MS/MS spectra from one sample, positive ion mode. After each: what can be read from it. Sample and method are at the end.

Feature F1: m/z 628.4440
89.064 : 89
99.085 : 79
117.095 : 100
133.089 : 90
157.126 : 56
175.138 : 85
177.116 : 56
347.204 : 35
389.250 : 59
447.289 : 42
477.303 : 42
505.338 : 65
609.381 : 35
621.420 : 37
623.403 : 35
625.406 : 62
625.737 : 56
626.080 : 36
Reads as siloxane background ion. This scan alone may not settle the call. Retention time: 9.0 min.

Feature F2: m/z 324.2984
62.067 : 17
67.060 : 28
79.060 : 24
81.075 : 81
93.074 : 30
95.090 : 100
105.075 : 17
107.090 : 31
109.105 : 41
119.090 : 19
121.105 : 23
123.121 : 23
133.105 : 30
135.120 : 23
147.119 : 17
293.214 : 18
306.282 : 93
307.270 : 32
Mass differences fit NH3 to 307.270. Retention time: 7.3 min.

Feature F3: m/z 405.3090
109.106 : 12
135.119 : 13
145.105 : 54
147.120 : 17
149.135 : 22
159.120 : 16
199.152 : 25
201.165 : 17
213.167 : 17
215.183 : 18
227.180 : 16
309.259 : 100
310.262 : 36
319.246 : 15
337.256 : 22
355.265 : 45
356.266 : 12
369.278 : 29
No confident match or formula. Retention time: 6.8 min.

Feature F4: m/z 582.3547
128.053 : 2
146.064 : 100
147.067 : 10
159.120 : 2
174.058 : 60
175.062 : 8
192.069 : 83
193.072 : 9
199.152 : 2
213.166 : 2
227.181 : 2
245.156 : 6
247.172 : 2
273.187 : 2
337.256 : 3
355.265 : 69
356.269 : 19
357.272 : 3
Best ion formula, uncertain: C30H50N3O6S+. What was isolated is the M+2 isotope of that ion. Retention time: 6.3 min.

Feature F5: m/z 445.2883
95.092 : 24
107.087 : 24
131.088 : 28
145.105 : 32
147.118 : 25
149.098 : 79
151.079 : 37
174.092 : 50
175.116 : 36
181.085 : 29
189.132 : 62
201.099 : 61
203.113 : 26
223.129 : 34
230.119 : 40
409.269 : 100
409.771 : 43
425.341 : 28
Mass differences fit 2 H2O to 409.269. Retention time: 6.9 min.

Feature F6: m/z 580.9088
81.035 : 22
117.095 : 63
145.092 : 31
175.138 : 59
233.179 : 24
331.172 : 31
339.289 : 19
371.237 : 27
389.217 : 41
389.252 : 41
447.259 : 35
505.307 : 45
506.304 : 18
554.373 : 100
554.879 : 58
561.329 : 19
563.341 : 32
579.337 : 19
Unknown. Retention time: 7.9 min.

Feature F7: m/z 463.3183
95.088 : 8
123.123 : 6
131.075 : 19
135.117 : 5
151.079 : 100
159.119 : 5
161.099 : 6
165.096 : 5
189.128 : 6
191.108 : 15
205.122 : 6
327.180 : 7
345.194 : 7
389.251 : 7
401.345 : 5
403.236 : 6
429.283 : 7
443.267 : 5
Best ion formula, uncertain: C29H44NaO3+. Much of the strong signal is not assigned to this ion. Retention time: 7.2 min.

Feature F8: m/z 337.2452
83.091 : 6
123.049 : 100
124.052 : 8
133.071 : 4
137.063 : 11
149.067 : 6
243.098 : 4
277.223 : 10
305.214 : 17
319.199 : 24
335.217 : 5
Tentative formulas, best first: C17H37O4S+ (59% of fragment height). Retention time: 6.9 min.

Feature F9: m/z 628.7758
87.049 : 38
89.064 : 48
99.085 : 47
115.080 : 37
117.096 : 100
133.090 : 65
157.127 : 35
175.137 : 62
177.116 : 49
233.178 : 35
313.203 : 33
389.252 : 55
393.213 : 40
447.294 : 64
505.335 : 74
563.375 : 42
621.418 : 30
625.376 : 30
Reads as siloxane background ion. This scan alone may not settle the call. Retention time: 9.0 min.

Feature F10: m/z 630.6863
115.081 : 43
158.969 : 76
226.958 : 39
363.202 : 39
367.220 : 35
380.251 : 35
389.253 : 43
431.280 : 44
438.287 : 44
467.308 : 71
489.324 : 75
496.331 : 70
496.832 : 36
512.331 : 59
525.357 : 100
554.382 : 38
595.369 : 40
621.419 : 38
Reads as inorganic or metal-containing ion. This scan alone may not settle the call. Retention time: 11.6 min.

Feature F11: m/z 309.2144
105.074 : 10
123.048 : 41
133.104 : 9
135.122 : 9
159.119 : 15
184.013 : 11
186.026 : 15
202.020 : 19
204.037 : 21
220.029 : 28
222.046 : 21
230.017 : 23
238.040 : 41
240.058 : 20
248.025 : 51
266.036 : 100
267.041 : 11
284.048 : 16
No annotation. Retention time: 6.3 min.

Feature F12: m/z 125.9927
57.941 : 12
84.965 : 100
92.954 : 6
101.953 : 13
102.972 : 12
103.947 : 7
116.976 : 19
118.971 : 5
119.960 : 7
Reads as inorganic or metal-containing ion. Retention time: 12.4 min.

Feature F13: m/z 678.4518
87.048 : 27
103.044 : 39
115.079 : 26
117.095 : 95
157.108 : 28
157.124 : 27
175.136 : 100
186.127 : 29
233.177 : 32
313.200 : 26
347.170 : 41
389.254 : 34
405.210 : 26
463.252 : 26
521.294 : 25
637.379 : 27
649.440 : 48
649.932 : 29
Unknown. Retention time: 8.0 min.

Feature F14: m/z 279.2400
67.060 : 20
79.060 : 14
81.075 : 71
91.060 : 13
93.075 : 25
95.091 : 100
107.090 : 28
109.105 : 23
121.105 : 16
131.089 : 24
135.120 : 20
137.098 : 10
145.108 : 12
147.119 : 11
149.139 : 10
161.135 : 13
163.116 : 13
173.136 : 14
No confident match or formula. Retention time: 6.7 min.

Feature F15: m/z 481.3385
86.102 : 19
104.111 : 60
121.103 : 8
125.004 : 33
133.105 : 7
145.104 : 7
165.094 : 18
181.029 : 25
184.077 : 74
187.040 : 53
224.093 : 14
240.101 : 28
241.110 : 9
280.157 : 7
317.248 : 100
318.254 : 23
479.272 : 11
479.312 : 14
Unknown. Retention time: 7.0 min.

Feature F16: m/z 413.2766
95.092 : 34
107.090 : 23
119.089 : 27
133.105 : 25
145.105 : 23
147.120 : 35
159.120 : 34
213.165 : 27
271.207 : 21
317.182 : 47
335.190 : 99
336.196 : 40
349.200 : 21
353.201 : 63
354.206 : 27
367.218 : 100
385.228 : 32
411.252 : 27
Unknown. Retention time: 5.9 min.

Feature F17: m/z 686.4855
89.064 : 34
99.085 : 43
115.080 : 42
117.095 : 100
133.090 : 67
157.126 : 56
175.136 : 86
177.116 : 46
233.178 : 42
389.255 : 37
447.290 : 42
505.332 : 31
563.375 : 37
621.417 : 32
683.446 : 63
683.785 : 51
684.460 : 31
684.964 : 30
Best ion formula, uncertain: C37H68NO10+. This ion alone may not settle the call. Retention time: 9.5 min.

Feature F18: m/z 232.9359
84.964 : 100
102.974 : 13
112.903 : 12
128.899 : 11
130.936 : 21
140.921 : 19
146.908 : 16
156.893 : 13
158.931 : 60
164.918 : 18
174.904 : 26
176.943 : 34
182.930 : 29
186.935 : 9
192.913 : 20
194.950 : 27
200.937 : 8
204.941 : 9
Reads as inorganic or metal-containing ion. Retention time: 12.5 min.

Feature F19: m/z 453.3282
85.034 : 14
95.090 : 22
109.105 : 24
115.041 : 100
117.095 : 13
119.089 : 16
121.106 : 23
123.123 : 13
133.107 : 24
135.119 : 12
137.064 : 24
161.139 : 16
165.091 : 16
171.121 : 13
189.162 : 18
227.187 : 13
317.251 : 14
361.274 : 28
Not annotated. Retention time: 6.9 min.

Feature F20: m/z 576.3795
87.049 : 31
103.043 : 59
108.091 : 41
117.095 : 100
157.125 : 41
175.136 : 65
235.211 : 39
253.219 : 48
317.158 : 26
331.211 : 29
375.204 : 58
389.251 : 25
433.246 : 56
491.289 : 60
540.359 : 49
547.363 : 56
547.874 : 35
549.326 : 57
Mass differences fit 2 H2O to 540.359. Retention time: 7.6 min.

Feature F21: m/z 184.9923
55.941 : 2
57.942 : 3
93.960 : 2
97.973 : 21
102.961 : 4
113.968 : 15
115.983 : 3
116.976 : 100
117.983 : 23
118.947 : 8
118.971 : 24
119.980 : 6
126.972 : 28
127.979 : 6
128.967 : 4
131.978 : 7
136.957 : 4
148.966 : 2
Reads as inorganic or metal-containing ion. Retention time: 12.4 min.

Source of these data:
Species: Mus musculus
Acquired on: impact
Study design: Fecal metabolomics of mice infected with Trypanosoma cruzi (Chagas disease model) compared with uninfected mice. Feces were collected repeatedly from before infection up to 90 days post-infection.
Health: healthy
Material: feces
Method: LC-MS C18 positive ESI, maXis Impact
Treatment: uninfected control
Time: day 10 post-infection
Latitude and longitude as deposited: 32.84 N, 117.26 W
Infection phase: post
Extract: 50% methanol
